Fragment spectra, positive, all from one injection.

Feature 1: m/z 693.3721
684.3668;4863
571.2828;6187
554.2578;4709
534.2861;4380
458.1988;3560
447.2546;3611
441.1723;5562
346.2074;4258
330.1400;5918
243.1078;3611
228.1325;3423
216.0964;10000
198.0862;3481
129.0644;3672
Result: Fragments with one fitting formula: 129.0644 C5H9N2O2+. It comes off at 202 s.

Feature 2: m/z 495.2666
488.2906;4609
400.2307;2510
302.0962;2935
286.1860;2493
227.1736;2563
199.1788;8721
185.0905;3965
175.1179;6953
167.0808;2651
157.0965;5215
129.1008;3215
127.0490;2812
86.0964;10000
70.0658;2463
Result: Fragments with one fitting formula: 157.0965 C7H13N2O2+, 127.0490 C5H7N2O2+, 86.0964 C5H12N+. Commonly read as 86.0964 (leucine or isoleucine immonium), though other structures fit. It comes off at 203 s.

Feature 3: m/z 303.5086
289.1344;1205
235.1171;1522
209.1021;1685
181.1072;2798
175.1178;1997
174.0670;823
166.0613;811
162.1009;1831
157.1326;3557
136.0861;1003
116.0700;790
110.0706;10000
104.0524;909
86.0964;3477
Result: Fragments with one fitting formula: 86.0964 C5H12N+. Commonly read as 86.0964 (leucine or isoleucine immonium), though other structures fit. It comes off at 203 s.

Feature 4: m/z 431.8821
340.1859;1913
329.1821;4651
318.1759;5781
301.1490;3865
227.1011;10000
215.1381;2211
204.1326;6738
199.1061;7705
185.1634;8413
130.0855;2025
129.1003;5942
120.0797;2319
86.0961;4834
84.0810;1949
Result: Fragments with one fitting formula: 130.0855 C6H12NO2+, 86.0961 C5H12N+, 84.0810 C5H10N+. Commonly read as 86.0961 (leucine or isoleucine immonium), 84.0810 (lysine or pipecolate immonium), though other structures fit. It comes off at 205 s.

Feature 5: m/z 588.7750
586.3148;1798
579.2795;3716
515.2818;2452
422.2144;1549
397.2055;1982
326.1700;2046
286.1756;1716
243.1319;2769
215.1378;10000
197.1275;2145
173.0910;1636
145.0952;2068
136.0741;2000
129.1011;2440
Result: Fragments with one fitting formula: 173.0910 C7H13N2O3+. It comes off at 205 s.

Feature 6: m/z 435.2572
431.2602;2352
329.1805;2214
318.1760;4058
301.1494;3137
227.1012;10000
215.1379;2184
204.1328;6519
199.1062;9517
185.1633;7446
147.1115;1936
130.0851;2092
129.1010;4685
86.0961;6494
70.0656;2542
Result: Fragments with one fitting formula: 147.1115 C6H15N2O2+, 86.0961 C5H12N+, 70.0656 C4H8N+. Commonly read as 86.0961 (leucine or isoleucine immonium), 70.0656 (proline immonium), though other structures fit. It comes off at 207 s.

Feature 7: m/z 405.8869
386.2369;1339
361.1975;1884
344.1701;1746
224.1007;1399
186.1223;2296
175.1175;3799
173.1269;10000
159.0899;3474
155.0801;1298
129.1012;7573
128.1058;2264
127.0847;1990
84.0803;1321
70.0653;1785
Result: Fragments with one fitting formula: 159.0899 C10H11N2+, 84.0803 C5H10N+, 70.0653 C4H8N+. Commonly read as 159.0899 (tryptophan immonium), 70.0653 (proline immonium), though other structures fit. It comes off at 208 s.

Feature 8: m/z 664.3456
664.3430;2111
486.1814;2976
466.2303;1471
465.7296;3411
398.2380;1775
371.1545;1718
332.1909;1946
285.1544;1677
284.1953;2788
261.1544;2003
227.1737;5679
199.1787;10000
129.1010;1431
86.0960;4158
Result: Fragments with one fitting formula: 86.0960 C5H12N+. Commonly read as 86.0960 (leucine or isoleucine immonium), though other structures fit. It comes off at 209 s.

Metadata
Source given for the study: food metagenome
Acquired on: maXis
Material: food
Extract: ethanol-water
Method: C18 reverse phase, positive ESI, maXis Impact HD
Study: GFOP - Food - Plate1-26;28
Repository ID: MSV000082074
